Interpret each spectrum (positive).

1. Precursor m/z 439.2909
86.0976 ... 15 | 116.0739 ... 3 | 120.0803 ... 6 C8H10N+ | 136.0778 ... 5 | 157.1337 ... 6 C8H17N2O+ | 183.1487 ... 18 C10H19N2O+ | 211.1421 ... 26 | 229.1541 ... 100 C11H21N2O3+ | 230.1577 ... 7 | 258.1190 ... 4 | 324.2268 ... 12 C17H30N3O3+ | 326.2046 ... 3 | 338.1816 ... 3 | 439.2897 ... 39 precursor
Call: Ion C22H39N4O5+, likely [M+H]+ of C22H38N4O5; structure open. This scan alone may not settle the call. Estimated probability 0.92. It comes off at 3.0 min.

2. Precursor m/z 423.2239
86.0963 ... 19 C5H12N+ | 116.0712 ... 12 C5H10NO2+ | 120.0790 ... 21 | 136.0762 ... 10 C8H10NO+ | 144.0798 ... 21 C10H10N+ | 158.1196 ... 15 | 162.0947 ... 17 | 175.1252 ... 7 | 185.1654 ... 10 C10H21N2O+ | 189.1233 ... 19 C8H17N2O3+ | 201.1205 ... 8 | 207.1116 ... 100 C11H15N2O2+ | 208.1153 ... 9 | 211.1423 ... 18 | 213.1032 ... 11 | 213.1226 ... 10 C10H17N2O3+ | 221.0992 ... 8 | 235.1064 ... 70 C12H15N2O3+ | 285.1713 ... 7 C16H21N4O+ | 292.1232 ... 11 | 336.1955 ... 10 | 340.0845 ... 9 | 405.2163 ... 12 | 406.1328 ... 10 | 420.7723 ... 9 | 421.2015 ... 7 | 421.2376 ... 10 | 421.2892 ... 13
Call: Ion C20H31N4O6+, likely [M+H]+ of C20H30N4O6; structure open. Class: Polypeptides. This scan alone may not settle the call. Estimated probability 0.88. It comes off at 3.0 min.
Candidates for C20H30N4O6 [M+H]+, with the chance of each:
- CC(C)CC(NC(=O)CNC(=O)C(Cc1ccccc1)NC(=O)C(N)CO)C(=O)O (in silico), p=8%
- CCC(C)C(NC(=O)CNC(=O)C(Cc1ccccc1)NC(=O)C(N)CO)C(=O)O (in silico), p=5%
- none of these, p=87%

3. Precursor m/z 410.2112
86.0971 ... 20 C5H12N+ | 102.0541 ... 6 C4H8NO2+ | 103.0546 ... 4 | 120.0804 ... 100 C8H10N+ | 121.0841 ... 10 | 129.1014 ... 3 | 136.0769 ... 9 | 150.0553 ... 11 C8H8NO2+ | 180.0990 ... 3 | 233.1638 ... 49 C14H21N2O+ | 234.1691 ... 7 | 243.1357 ... 3 | 244.1316 ... 4 C15H18NO2+ | 249.1227 ... 4 C13H17N2O3+ | 249.1600 ... 6 C14H21N2O2+ | 261.1602 ... 65 C15H21N2O2+ | 262.1635 ... 19 | 274.1438 ... 4 C16H20NO3+ | 275.0736 ... 3 | 277.1154 ... 9 | 297.1237 ... 25 | 307.1981 ... 3 | 376.2253 ... 3 | 390.2078 ... 4 | 408.1814 ... 5 | 408.2526 ... 4 | 410.2101 ... 38 precursor
Call: Ion C20H32N3O4S+, likely [M+H]+ of C20H31N3O4S; structure open. Class: Polypeptides. Estimated probability 0.93. It comes off at 3.1 min.
Candidates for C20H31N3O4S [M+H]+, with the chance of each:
- Leu-Phe-Met, CSCCC(NC(=O)C(Cc1ccccc1)NC(=O)C(N)CC(C)C)C(=O)O, p=6%
- Ile-Phe-Met, CCC(C)C(N)C(=O)NC(Cc1ccccc1)C(=O)NC(CCSC)C(=O)O, p=6%
- none of these, p=88%

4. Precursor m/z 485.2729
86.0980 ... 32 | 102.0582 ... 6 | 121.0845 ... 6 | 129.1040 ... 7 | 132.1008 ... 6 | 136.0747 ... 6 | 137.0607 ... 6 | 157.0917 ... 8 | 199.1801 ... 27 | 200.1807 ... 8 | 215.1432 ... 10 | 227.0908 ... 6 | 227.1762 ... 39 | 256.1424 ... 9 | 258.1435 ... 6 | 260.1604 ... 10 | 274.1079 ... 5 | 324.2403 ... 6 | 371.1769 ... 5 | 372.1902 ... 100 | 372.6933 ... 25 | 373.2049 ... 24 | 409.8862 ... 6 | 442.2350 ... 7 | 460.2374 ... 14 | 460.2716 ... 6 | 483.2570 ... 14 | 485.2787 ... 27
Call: Unknown. It comes off at 3.1 min.

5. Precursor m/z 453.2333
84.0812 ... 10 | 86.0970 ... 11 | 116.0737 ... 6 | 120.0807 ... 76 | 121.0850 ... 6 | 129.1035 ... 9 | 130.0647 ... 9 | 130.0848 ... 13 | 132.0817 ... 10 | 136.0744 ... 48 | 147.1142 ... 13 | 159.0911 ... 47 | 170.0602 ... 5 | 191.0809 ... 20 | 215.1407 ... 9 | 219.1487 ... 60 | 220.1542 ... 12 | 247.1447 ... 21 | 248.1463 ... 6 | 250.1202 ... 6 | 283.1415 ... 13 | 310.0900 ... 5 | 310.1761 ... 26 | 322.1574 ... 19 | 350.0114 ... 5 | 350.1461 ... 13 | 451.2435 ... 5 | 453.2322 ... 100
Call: Low-mass fragments fit 159.0911 C10H11N2+, 130.0647 C9H8N+, 120.0807 C8H10N+, 86.0970 C5H12N+, 84.0812 C5H10N+. It comes off at 3.2 min.

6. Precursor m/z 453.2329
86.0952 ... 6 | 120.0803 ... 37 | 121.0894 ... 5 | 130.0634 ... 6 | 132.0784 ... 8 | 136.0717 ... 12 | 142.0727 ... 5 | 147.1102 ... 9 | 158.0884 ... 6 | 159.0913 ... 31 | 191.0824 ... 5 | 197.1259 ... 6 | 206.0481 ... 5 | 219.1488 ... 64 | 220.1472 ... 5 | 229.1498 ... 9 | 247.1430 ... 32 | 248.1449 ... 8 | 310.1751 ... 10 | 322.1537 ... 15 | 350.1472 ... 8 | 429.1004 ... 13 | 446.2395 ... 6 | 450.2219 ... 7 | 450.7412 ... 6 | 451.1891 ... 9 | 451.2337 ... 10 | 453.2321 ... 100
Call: Low-mass fragments fit 159.0913 C10H11N2+, 120.0803 C8H10N+. It comes off at 3.2 min.

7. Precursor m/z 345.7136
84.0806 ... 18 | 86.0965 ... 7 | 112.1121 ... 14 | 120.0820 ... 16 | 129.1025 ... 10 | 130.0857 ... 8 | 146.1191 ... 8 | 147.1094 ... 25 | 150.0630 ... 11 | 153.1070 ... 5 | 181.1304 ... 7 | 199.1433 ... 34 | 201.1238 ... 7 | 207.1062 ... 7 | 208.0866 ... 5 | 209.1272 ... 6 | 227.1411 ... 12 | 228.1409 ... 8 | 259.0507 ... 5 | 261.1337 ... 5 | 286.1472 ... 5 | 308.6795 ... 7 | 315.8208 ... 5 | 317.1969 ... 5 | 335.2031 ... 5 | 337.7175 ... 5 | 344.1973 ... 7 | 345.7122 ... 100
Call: Low-mass fragments fit 129.1025 C6H13N2O+, 112.1121 C7H14N+, 86.0965 C5H12N+, 84.0806 C5H10N+. It comes off at 3.2 min.

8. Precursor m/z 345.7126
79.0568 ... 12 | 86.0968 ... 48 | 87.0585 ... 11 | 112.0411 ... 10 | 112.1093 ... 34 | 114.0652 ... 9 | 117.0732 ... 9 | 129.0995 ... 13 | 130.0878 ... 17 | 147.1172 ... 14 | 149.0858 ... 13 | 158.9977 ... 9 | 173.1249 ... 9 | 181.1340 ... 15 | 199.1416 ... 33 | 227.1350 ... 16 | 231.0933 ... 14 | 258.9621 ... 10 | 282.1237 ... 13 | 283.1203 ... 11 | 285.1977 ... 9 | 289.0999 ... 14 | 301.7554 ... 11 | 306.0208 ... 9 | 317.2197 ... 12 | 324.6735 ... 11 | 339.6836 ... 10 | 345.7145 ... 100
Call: Low-mass fragments fit 114.0652 C4H8N3O+, 86.0968 C5H12N+. It comes off at 3.2 min.

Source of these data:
Species: Mus musculus
MS platform: maXis
Preparation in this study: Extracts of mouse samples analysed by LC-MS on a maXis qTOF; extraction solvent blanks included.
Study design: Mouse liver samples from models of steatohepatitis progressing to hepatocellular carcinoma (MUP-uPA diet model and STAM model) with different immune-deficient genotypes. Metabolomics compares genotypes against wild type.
Sample metadata: genotype: wild type; model: MUP-uPA
Project: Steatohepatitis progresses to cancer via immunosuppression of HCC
